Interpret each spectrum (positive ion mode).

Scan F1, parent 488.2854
1. '107.0871' '8'
2. '125.0974' '12'
3. '133.1009' '8' = C10H13+
4. '153.0913' '9' = C9H13O2+
5. '157.0821' '8'
6. '163.1115' '18' = C11H15O+
7. '171.1036' '8'
8. '181.1222' '15' = C11H17O2+
9. '189.1119' '13' = C9H17O4+
10. '191.1060' '10' = C12H15O2+
11. '209.1115' '9'
12. '227.1268' '88' = C12H19O4+
13. '227.1650' '9' = C13H23O3+
14. '228.1291' '27'
15. '233.1503' '11'
16. '245.1385' '100' = C12H21O5+
17. '283.1527' '44' = C15H23O5+
18. '284.1518' '10'
19. '291.1570' '10'
20. '453.2501' '69' = C24H37O8+ (H2O + NH3 lost)
21. '453.3358' '33'
22. '454.2469' '23'
23. '454.3355' '31'
24. '469.2362' '8'
25. '469.3331' '14'
26. '471.3502' '11'
27. '486.2756' '12'
28. '488.2848' '8' = C24H42NO9+ precursor
Result: Best ion formula, uncertain: C24H42NO9+. It comes off at 293 s.

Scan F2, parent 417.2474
1. '109.1003' '17' = C8H13+
2. '123.1147' '5'
3. '125.0967' '16' = C8H13O+
4. '126.0986' '4'
5. '171.0997' '5'
6. '181.0449' '5'
7. '189.1112' '12' = C9H17O4+
8. '211.1305' '6'
9. '227.1267' '68' = C12H19O4+
10. '228.1310' '7'
11. '229.1423' '31' = C12H21O4+
12. '230.1438' '6'
13. '245.1389' '23' = C12H21O5+
14. '246.1399' '5'
15. '335.2220' '11' = C20H31O4+ (CH6O4 lost)
16. '361.2329' '4'
17. '380.2459' '5'
18. '399.2365' '100' = C21H35O7+ (H2O lost)
19. '400.2437' '20' = C21H36O7+•
20. '401.2650' '4'
21. '415.2162' '5'
Result: Best ion formula, uncertain: C21H37O8+. This ion alone may not settle the call. It comes off at 294 s.

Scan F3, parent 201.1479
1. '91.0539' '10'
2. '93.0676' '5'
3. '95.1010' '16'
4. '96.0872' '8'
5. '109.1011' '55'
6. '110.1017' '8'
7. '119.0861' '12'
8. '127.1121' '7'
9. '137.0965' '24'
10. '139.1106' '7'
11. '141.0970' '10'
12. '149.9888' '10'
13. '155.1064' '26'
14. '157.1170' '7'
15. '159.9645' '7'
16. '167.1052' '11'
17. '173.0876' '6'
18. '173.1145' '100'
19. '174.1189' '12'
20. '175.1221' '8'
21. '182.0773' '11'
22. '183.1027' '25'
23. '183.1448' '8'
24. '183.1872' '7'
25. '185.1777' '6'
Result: Ion C11H21O3+, likely [M+H]+ of C11H20O3; structure open. Some main peaks are unassigned, so the spectrum may be mixed. It comes off at 295 s.

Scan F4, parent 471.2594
1. '111.0816' '7'
2. '121.1024' '6'
3. '125.0976' '9'
4. '137.1311' '9' = C10H17+
5. '163.1095' '18'
6. '171.1020' '6' = C9H15O3+
7. '181.1219' '7' = C11H17O2+
8. '189.1112' '28' = C9H17O4+
9. '193.1186' '5'
10. '209.1163' '10' = C12H17O3+
11. '221.1509' '7'
12. '227.1276' '100' = C12H19O4+
13. '228.1304' '15'
14. '245.1382' '94' = C12H21O5+
15. '246.1402' '15'
16. '261.1095' '9'
17. '267.1571' '6' = C15H23O4+
18. '283.1541' '37' = C15H23O5+
19. '284.1581' '11'
20. '435.2709' '12'
21. '436.2751' '7'
22. '453.2488' '77' = C24H37O8+ (H2O lost)
23. '453.3243' '8'
24. '454.2540' '15'
25. '455.2625' '10'
26. '455.3277' '5'
27. '469.1439' '6'
28. '469.2422' '13'
Result: Best ion formula, uncertain: C24H39O9+. It comes off at 293 s.

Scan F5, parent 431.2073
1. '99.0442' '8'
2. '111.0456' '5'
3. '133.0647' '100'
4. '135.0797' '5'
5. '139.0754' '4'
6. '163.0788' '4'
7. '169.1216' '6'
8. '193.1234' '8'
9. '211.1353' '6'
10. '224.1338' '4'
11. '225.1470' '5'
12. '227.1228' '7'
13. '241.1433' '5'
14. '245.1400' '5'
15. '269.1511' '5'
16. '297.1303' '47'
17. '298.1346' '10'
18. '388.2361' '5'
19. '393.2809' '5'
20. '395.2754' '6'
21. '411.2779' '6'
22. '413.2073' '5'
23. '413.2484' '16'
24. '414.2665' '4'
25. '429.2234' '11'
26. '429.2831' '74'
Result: Best ion formula, uncertain: C24H31O7+. A better scan would help confirm this. It comes off at 310 s.

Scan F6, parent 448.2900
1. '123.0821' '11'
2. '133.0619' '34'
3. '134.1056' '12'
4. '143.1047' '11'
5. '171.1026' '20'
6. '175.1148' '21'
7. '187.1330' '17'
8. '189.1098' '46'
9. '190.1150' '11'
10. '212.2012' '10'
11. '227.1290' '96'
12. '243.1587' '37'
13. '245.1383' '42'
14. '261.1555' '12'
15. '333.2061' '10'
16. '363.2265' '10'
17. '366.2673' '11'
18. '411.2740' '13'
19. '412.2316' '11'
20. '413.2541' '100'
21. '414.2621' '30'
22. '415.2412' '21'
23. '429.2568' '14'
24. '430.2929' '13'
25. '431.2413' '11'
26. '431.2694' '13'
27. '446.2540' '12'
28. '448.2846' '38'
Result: Neutral losses: H2O + NH3 to 413.2541. It comes off at 297 s.

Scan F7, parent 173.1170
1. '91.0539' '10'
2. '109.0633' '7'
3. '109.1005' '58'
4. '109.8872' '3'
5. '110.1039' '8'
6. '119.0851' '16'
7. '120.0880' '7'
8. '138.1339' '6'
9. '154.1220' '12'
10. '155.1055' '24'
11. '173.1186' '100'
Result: Neutral losses: H2O to 155.1055, 3 H2O to 119.0851, CH2O2 + H2O to 109.1005. It comes off at 296 s.

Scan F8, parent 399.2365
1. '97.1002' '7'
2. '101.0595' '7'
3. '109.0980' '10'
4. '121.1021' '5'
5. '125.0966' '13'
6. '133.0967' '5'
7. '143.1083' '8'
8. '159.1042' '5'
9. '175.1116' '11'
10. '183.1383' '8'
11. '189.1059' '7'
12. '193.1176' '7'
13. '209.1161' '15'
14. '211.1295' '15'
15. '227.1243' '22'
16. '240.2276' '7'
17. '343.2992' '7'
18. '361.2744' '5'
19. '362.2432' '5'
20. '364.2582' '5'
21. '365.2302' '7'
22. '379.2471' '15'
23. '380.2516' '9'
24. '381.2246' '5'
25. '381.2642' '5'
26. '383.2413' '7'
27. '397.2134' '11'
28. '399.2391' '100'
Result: Best ion formula, uncertain: C21H35O7+. A better scan would help confirm this. It comes off at 291 s.

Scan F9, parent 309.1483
1. '107.0477' '4'
2. '117.0911' '2' = C6H13O2+
3. '131.0496' '2' = C9H7O+
4. '133.0646' '6' = C9H9O+
5. '137.0584' '9' = C8H9O2+
6. '147.0463' '3'
7. '147.0785' '4'
8. '157.0672' '2'
9. '161.0590' '8' = C10H9O2+
10. '162.0660' '7'
11. '163.0702' '4'
12. '165.0696' '2' = C13H9+
13. '185.0955' '5' = C13H13O+
14. '188.0800' '2'
15. '201.0913' '3' = C13H13O2+
16. '207.0796' '3' = C15H11O+
17. '229.0856' '5' = C14H13O3+ (C6H8 lost)
18. '230.0972' '2'
19. '235.0742' '10' = C16H11O2+ (C4H10O lost)
20. '236.0802' '5'
21. '255.1073' '3'
22. '267.1017' '7' = C17H15O3+ (C3H6 lost)
23. '268.1015' '2'
24. '277.1211' '6' = C19H17O2+ (CH4O lost)
25. '291.1933' '6'
26. '293.2098' '2'
27. '307.1855' '3'
28. '309.1481' '100' = C20H21O3+ precursor
Result: Best ion formula, uncertain: C20H21O3+. It comes off at 299 s.

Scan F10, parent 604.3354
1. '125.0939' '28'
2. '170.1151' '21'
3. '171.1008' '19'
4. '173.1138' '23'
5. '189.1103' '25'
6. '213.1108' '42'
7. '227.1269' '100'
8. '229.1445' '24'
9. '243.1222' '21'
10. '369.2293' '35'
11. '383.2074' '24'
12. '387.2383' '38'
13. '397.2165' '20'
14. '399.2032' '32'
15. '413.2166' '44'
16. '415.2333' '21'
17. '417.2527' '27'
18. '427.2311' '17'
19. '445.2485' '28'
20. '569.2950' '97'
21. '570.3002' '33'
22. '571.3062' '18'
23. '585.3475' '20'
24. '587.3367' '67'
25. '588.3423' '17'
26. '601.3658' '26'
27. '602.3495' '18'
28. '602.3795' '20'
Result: Neutral losses: H2O + NH3 to 569.2950. It comes off at 308 s.

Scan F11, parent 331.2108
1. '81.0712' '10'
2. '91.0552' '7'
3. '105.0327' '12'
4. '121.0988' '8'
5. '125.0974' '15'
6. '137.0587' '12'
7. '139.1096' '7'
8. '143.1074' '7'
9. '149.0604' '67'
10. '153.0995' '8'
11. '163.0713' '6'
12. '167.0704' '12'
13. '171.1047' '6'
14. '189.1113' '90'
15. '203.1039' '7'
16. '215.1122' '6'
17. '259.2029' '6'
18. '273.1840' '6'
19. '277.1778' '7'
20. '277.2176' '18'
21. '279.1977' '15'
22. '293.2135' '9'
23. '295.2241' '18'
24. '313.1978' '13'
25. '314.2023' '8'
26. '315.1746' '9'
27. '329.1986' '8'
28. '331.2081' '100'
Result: Ranked ion formulas (unconfirmed): C17H31O6+, score 0.84. The first would be C17H30O6 as [M+H]+. If C17H31O6+: fragment formulas: 277.1778 C17H25O3+, 189.1113 C9H17O4+, 167.0704 C9H11O3+, 149.0604 C9H9O2+, 143.1074 C8H15O2+, 137.0587 C8H9O2+, 105.0327 C7H5O+, 91.0552 C7H7+. It comes off at 295 s.

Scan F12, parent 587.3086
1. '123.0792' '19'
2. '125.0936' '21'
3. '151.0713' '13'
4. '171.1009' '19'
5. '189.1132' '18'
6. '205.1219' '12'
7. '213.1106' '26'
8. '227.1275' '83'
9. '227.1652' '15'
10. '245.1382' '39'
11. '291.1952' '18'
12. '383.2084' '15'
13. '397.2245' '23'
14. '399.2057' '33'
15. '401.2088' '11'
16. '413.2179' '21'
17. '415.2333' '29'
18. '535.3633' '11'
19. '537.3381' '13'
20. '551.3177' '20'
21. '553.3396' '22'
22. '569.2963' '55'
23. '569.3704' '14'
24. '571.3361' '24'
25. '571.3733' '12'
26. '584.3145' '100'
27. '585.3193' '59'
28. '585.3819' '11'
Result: Neutral losses: H2O to 569.2963. It comes off at 310 s.

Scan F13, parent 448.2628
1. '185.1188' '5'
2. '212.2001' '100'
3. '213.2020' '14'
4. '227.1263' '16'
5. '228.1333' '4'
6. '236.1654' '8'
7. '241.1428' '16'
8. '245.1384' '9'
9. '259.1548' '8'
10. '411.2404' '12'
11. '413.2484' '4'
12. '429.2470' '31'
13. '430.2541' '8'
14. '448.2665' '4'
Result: Best ion formula, uncertain: C22H39O9+. What was isolated is the M+1 isotope of that ion. It comes off at 288 s.

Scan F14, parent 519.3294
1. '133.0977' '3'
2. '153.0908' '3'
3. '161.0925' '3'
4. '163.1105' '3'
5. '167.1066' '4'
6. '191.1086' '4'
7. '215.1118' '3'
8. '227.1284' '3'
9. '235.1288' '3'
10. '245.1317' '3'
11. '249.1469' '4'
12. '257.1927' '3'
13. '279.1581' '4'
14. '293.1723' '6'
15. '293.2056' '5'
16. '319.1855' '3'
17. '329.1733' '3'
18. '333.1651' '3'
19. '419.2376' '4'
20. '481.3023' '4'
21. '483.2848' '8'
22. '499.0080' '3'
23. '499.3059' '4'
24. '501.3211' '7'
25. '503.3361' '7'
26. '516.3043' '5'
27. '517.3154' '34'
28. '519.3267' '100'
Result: Neutral losses: H2O to 501.3211. It comes off at 303 s.

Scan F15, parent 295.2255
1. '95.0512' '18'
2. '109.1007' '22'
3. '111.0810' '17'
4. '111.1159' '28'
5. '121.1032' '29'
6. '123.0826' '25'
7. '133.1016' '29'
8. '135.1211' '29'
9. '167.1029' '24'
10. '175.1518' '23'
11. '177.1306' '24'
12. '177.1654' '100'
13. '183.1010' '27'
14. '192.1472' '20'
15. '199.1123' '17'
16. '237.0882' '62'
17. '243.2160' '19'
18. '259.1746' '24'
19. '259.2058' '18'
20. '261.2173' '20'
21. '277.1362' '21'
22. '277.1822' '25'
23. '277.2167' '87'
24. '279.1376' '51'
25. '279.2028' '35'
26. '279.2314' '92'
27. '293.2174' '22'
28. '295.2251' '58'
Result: Best ion formula, uncertain: C18H31O3+. It comes off at 303 s.

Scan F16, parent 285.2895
1. '240.2319' '89' = C15H30NO+ (C2H7N lost)
2. '241.2341' '18'
3. '285.2901' '100' = C17H37N2O+ precursor
Result: Ion C17H37N2O+, likely [M+H]+ of C17H36N2O; structure open. A better scan would help confirm this. It comes off at 296 s.

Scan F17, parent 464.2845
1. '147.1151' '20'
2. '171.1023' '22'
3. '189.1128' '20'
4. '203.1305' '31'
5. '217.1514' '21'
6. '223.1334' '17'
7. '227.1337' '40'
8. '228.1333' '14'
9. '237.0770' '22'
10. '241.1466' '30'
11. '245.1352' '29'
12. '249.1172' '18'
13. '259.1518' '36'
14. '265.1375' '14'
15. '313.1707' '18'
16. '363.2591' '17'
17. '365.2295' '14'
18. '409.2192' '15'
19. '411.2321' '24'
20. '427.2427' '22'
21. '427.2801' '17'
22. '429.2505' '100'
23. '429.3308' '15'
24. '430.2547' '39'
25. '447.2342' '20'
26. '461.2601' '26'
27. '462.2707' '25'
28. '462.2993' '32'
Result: Best ion formula, uncertain: C22H42NO9+. This ion alone may not settle the call. It comes off at 288 s.

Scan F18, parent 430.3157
1. '99.0434' '10' = C5H7O2+
2. '125.0949' '27' = C8H13O+
3. '127.1124' '11' = C8H15O+
4. '165.1270' '11' = C11H17O+
5. '183.1386' '11' = C11H19O2+
6. '189.1122' '16' = C9H17O4+
7. '205.1200' '10'
8. '207.1336' '9'
9. '209.1544' '11' = C13H21O2+
10. '221.1491' '17'
11. '227.1254' '30'
12. '243.1587' '19' = C13H23O4+
13. '245.1376' '38' = C12H21O5+
14. '249.1467' '9'
15. '295.2260' '14' = C18H31O3+
16. '349.2040' '10'
17. '359.2585' '12' = C23H35O3+ (H9NO3 lost)
18. '377.2674' '41' = C23H37O4+ (2 H2O + NH3 lost)
19. '393.2233' '12'
20. '393.2596' '16'
21. '394.2671' '10'
22. '395.2788' '100' = C23H39O5+ (H2O + NH3 lost)
23. '411.2270' '11'
24. '411.2816' '9'
25. '413.2552' '40'
26. '414.2607' '17'
27. '428.2672' '10'
28. '430.3181' '38' = C23H44NO6+ precursor
Result: Best ion formula, uncertain: C23H44NO6+. A better scan would help confirm this. It comes off at 292 s.

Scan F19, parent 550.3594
1. '99.0436' '18' = C5H7O2+
2. '125.0941' '45'
3. '143.1052' '23' = C8H15O2+
4. '165.0860' '17'
5. '189.1099' '44'
6. '203.1270' '14' = C10H19O4+
7. '217.1425' '38' = C11H21O4+
8. '227.1270' '44' = C12H19O4+
9. '245.1375' '47' = C12H21O5+
10. '251.1232' '18'
11. '345.2309' '40'
12. '355.2125' '26'
13. '356.2201' '13' = C19H32O6+•
14. '359.2383' '26'
15. '369.2264' '26'
16. '373.2211' '64' = C19H33O7+
17. '374.2263' '20'
18. '387.2377' '79' = C20H35O7+
19. '497.3111' '30' = C27H45O8+ (2 H2O + NH3 lost)
20. '515.3225' '96' = C27H47O9+ (H2O + NH3 lost)
21. '516.3193' '39' = C26H46NO9+ (CH6O lost)
22. '529.3033' '16'
23. '533.3314' '100' = C27H49O10+ (NH3 lost)
24. '534.3323' '31'
25. '547.3634' '69'
26. '548.2787' '17'
27. '548.3157' '17'
28. '548.3615' '53'
Result: Best ion formula, uncertain: C27H52NO10+. This ion alone may not settle the call. It comes off at 305 s.

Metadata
Species named by the depositors: Homo sapiens
Instrument: maXis
Preparation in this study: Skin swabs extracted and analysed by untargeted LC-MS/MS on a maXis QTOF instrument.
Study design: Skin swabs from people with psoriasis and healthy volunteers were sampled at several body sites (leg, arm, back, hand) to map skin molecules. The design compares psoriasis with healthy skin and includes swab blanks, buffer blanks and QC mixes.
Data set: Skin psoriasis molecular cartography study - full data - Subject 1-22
Tags: Skin, Psoriasis
Repository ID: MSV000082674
